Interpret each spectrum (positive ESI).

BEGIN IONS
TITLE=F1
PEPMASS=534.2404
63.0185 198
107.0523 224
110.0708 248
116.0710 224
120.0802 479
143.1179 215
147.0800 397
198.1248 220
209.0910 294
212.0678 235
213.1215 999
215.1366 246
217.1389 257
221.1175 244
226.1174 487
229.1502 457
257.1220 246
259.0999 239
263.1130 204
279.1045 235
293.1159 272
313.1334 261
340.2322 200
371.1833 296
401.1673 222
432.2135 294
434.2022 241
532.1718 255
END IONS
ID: Small ions: 120.0802 C8H10N+, 116.0710 C5H10NO2+. Often a marker: 120.0802 (phenylalanine immonium); isomers are possible. No formula scored well. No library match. Elutes at 4.4 min.

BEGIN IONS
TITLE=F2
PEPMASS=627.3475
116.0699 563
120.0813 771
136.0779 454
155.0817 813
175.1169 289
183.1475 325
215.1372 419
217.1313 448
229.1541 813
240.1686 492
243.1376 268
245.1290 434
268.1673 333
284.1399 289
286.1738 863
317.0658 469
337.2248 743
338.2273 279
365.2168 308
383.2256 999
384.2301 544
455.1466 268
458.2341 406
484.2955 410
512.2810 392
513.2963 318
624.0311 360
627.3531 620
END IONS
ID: Small ions: 120.0813 C8H10N+, 116.0699 C5H10NO2+. Often a marker: 120.0813 (phenylalanine immonium); isomers are possible. No formula scored well. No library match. Elutes at 4.4 min.

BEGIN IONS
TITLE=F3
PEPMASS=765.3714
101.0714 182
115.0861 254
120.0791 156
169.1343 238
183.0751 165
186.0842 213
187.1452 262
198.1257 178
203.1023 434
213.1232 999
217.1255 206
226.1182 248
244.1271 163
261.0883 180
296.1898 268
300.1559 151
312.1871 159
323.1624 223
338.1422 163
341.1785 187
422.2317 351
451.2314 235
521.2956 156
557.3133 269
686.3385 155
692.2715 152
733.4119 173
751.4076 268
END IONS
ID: Small ions: 169.1343 C9H17N2O+, 115.0861 C5H11N2O+, 101.0714 C4H9N2O+. No formula scored well. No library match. Elutes at 4.4 min.

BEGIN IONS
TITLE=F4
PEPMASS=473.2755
116.0700 548 C5H10NO2+
120.0804 508 C8H10N+
126.0545 122 C6H8NO2+
183.1483 656 C10H19N2O+
184.1508 104
211.1446 999 C11H19N2O2+
212.1472 114
216.0912 109
217.1324 942 C13H17N2O+
218.1353 208
231.1170 148 C18H15+
232.1166 87 C10H18NO5+
245.1289 521 C14H17N2O2+
246.1301 92
263.1386 337 C14H19N2O3+
264.1391 87
269.1159 146 C17H17O3+
271.1426 106 C16H19N2O2+
276.1708 358 C15H22N3O2+
277.1754 89
294.1875 180
295.1783 87 C19H23N2O+
299.1371 190 C17H19N2O3+
300.1335 93 C16H18N3O3+
309.0870 99
358.2132 190 C20H28N3O3+
360.1891 232 C19H26N3O4+
473.2788 140 C25H37N4O5+ (precursor)
END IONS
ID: Ion C25H37N4O5+, likely [M+H]+ of C25H36N4O5; structure open. Elutes at 4.5 min.
Candidates for C25H36N4O5 [M+H]+, with the chance of each: 0.11 CC(C)CC(N)C(=O)N1CCCC1C(=O)NC(Cc1ccccc1)C(=O)N1CCCC1C(=O)O (in silico) | 0.03 CCC(C)C(N)C(=O)N1CCCC1C(=O)NC(Cc1ccccc1)C(=O)N1CCCC1C(=O)O (in silico) | 0.86 other

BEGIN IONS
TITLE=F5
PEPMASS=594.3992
112.0764 122 C6H10NO+
116.0718 32
188.0912 69 C8H14NO4+
207.0647 39
211.1486 31
226.1214 39
255.2092 84 C19H27+
339.1246 33
365.0989 60
383.1128 154
384.1161 37
558.1962 246
560.2054 46
576.2068 151
576.3877 999 C33H54NO7+ (H2O lost)
577.2136 44
577.3920 409
578.3926 82
591.3624 58
592.3674 35
END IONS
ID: Ion formula probably C33H56NO8+. Elutes at 4.5 min.

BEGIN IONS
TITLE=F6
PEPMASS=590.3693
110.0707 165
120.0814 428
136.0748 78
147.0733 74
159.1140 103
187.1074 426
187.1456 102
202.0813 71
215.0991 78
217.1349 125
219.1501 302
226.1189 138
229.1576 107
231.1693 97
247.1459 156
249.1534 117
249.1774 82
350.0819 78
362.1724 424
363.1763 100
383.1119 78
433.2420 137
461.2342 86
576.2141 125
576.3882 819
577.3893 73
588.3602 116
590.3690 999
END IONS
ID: Small ions: 120.0814 C8H10N+. Often a marker: 120.0814 (phenylalanine immonium); isomers are possible. No formula scored well. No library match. Elutes at 4.5 min.

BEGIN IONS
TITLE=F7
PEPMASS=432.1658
165.0539 118 C9H9O3+
193.0492 142 C10H9O4+
218.0804 114 C12H12NO3+
219.0876 169 C12H13NO3+•
292.0717 87
307.0955 152 C19H15O4+
308.1015 68
321.0739 70 C19H13O5+
323.0889 73 C19H15O5+
324.0981 192 C19H16O5+•
325.1046 108 C19H17O5+
327.1209 70 C19H19O5+
334.0833 247 C20H14O5+•
335.0898 215 C20H15O5+ (C2H11NO3 lost)
339.1211 83 C20H19O5+ (C2H7NO3 lost)
350.0785 530 C20H14O6+•
351.0826 181
352.0928 257 C20H16O6+•
353.1006 191 C20H17O6+ (C2H9NO2 lost)
355.1164 254 C20H19O6+ (C2H7NO2 lost)
365.1016 999 C21H17O6+ (CH9NO2 lost)
366.1040 250
383.1123 420 C21H19O7+ (CH7NO lost)
384.1151 91
396.1433 142 C22H22NO6+ (2 H2O lost)
414.1545 312 C22H24NO7+ (H2O lost)
415.1569 77
432.1650 263 C22H26NO8+ (precursor)
END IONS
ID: Tentatively Oxynarcotine, CNCCc1cc2c(c(OC)c1CC(=O)c1ccc(OC)c(OC)c1C(=O)O)OCO2 (C22H25NO8, [M+H]+). Likely class: Stilbenes. Elutes at 4.6 min.
Candidates for C22H25NO8 [M+H]+, with the chance of each: 0.56 Oxynarcotine, CNCCc1cc2c(c(OC)c1CC(=O)c1ccc(OC)c(OC)c1C(=O)O)OCO2 | 0.07 COc1ccc(C(O)C2c3c(cc4c(c3OC)OCO4)CCN2C)c(C(=O)O)c1OC | 0.37 other

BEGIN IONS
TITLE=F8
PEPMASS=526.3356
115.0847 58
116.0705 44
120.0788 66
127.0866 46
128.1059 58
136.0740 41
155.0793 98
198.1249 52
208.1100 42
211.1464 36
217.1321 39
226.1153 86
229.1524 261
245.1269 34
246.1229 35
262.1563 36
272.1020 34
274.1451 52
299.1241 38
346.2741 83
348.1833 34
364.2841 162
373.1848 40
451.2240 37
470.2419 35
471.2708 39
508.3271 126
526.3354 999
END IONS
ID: Precursor loses C6H10O5 to 364.2841, C6H12O6 to 346.2741. Small ions: 116.0705 C5H10NO2+. No formula scored well. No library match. Elutes at 4.6 min.

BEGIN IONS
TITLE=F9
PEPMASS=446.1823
165.0546 118 C9H9O3+
193.0498 193 C10H9O4+
207.0655 117 C11H11O4+
233.1043 139 C13H15NO3+•
307.0958 133
321.0751 77
324.0983 248 C19H16O5+•
325.1054 103 C19H17O5+
327.1223 105 C19H19O5+
334.0829 131 C20H14O5+•
335.0907 146 C20H15O5+
339.1213 110 C20H19O5+
340.0947 79
350.0783 418 C20H14O6+•
351.0838 144
352.0936 300 C20H16O6+•
353.0991 116
355.1180 312 C20H19O6+ (C3H9NO2 lost)
365.1023 957 C21H17O6+ (C2H11NO2 lost)
366.1046 203
367.1133 67
368.0882 70
383.1124 666 C21H19O7+ (C2H9NO lost)
384.1159 197
401.1221 70 C21H21O8+ (C2H7N lost)
428.1705 839 C23H26NO7+ (H2O lost)
429.1741 184
446.1813 999 C23H28NO8+ (precursor)
END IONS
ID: Tentatively Narceine, COc1ccc(C(=O)Cc2c(CCN(C)C)cc3c(c2OC)OCO3)c(C(=O)O)c1OC (C23H27NO8, [M+H]+). Elutes at 4.7 min.
Candidates for C23H27NO8 [M+H]+, with the chance of each: 0.68 Narceine, COc1ccc(C(=O)Cc2c(CCN(C)C)cc3c(c2OC)OCO3)c(C(=O)O)c1OC | 0.32 other

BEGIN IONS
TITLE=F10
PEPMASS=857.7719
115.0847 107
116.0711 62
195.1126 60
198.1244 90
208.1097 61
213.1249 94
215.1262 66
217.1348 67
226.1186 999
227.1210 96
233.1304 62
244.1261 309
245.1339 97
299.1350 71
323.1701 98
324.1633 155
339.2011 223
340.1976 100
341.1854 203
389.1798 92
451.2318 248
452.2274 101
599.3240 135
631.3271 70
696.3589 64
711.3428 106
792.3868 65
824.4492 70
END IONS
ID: Small ions: 116.0711 C5H10NO2+. No formula scored well. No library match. Elutes at 4.7 min.

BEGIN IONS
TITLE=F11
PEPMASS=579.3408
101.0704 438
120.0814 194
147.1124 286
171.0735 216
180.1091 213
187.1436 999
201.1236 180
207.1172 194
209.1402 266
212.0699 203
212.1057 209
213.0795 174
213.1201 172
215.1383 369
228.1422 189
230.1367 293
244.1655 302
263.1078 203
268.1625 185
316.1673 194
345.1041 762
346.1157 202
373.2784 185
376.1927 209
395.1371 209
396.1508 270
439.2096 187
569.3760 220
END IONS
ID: Small ions: 120.0814 C8H10N+, 101.0704 C4H9N2O+. Often a marker: 120.0814 (phenylalanine immonium); isomers are possible. No formula scored well. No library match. Elutes at 4.7 min.

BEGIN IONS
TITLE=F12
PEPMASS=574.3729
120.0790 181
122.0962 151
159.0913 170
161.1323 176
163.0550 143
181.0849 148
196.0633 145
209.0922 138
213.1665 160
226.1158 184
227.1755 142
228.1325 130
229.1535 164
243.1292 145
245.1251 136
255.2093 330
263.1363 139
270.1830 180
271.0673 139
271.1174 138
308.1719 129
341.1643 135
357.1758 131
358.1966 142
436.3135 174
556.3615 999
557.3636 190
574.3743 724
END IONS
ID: Precursor loses H2O to 556.3615. Small ions: 161.1323 C12H17+, 159.0913 C10H11N2+, 122.0962 C8H12N+. Often a marker: 159.0913 (tryptophan immonium); isomers are possible. No formula scored well. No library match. Elutes at 4.7 min.

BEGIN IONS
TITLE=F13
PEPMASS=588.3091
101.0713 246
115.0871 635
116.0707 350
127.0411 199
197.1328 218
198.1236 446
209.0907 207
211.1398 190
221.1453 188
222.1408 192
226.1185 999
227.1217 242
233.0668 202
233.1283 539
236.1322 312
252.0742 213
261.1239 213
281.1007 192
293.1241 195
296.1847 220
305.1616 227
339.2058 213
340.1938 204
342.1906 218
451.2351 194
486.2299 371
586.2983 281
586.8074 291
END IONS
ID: Small ions: 116.0707 C5H10NO2+, 115.0871 C5H11N2O+, 101.0713 C4H9N2O+. No formula scored well. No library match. Elutes at 4.7 min.

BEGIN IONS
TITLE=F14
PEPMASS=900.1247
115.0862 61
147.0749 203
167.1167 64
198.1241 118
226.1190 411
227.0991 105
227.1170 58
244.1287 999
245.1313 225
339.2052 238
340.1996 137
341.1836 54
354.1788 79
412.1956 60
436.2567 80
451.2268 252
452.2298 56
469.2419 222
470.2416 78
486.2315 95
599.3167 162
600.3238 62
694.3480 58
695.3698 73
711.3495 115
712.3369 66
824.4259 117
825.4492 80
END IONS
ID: Small ions: 147.0749 C5H11N2O3+, 115.0862 C5H11N2O+. No formula scored well. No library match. Elutes at 4.8 min.

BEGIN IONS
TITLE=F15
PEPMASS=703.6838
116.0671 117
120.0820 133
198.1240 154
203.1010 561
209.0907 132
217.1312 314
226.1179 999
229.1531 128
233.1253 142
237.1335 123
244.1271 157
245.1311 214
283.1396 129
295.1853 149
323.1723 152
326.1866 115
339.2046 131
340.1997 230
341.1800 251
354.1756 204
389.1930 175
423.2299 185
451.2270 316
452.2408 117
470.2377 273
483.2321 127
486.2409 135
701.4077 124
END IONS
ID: No formula scored well. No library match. Elutes at 4.8 min.

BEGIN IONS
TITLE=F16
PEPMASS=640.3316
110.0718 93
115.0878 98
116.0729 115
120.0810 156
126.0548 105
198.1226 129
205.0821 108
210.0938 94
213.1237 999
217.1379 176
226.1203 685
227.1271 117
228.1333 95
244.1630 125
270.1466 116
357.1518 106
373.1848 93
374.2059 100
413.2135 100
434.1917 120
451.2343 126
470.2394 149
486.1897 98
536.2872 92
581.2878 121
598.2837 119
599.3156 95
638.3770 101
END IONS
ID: Precursor loses C3H6 to 598.2837. Small ions: 120.0810 C8H10N+. Often a marker: 120.0810 (phenylalanine immonium); isomers are possible. No formula scored well. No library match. Elutes at 4.8 min.

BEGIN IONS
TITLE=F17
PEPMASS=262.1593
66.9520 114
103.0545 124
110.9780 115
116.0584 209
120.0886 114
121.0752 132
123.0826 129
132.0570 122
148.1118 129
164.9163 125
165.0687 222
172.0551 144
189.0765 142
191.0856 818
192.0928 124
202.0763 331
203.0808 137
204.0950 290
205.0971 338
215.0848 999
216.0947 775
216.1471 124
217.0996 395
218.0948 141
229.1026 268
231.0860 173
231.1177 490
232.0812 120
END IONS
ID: Ion C19H20N+, likely [M+H]+ of C19H19N; structure open. Much of the strong signal is not assigned to this ion. Elutes at 4.8 min.

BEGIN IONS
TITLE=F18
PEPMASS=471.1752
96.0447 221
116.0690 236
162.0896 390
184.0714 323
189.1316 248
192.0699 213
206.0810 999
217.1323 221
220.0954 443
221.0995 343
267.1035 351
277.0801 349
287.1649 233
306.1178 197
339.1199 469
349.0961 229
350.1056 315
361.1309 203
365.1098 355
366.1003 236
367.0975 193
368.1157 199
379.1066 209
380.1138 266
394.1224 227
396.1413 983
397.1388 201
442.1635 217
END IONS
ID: Precursor loses C2H5NO2 to 396.1413, C3H9NO2 to 380.1138. Small ions: 96.0447 C5H6NO+. No formula scored well. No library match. Elutes at 4.9 min.

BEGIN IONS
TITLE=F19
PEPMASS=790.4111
120.0803 142 C8H10N+
136.0745 193 C8H10NO+
147.0758 67 C5H11N2O3+
155.0835 94
186.0744 64
212.1144 66 C8H14N5O2+
217.1330 120 C13H17N2O+
226.1178 72 C10H16N3O3+
227.1236 154
229.1224 66 C15H17O2+
229.1533 417 C11H21N2O3+
230.1589 76
233.1294 132 C13H17N2O2+
244.1298 126
245.1301 89 C19H17+
261.1230 274 C14H17N2O3+
262.1203 83
286.1718 201 C8H24N5O6+
337.1500 66
340.2010 71 C20H26N3O2+
365.2201 73
383.2289 999
384.2285 187
505.2553 69
506.2451 98
530.2931 145
562.2662 83 C30H36N5O6+
790.4108 447 C41H56N7O9+ (precursor)
END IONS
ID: [M+H]+ of C41H55N7O9; a weak lead is CCC(C)C(NC(=O)C1CCCN1C(=O)CNC(=O)C1CCCN1C(=O)C(Cc1ccccc1)NC(=O)C1CCCN1C(=O)C(N)Cc1ccc(O)cc1)C(=O)O or something close to it. Elutes at 4.9 min.
Candidates for C41H55N7O9 [M+H]+, with the chance of each: 0.64 CCC(C)C(NC(=O)C1CCCN1C(=O)CNC(=O)C1CCCN1C(=O)C(Cc1ccccc1)NC(=O)C1CCCN1C(=O)C(N)Cc1ccc(O)cc1)C(=O)O | 0.03 CC(C)CC(NC(=O)C1CCCN1C(=O)CNC(=O)C1CCCN1C(=O)C(Cc1ccccc1)NC(=O)C1CCCN1C(=O)C(N)Cc1ccc(O)cc1)C(=O)O (in silico) | 0.33 other

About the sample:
The study covers: Homo sapiens, Rattus norvegicus
MS platform: maXis
Preparation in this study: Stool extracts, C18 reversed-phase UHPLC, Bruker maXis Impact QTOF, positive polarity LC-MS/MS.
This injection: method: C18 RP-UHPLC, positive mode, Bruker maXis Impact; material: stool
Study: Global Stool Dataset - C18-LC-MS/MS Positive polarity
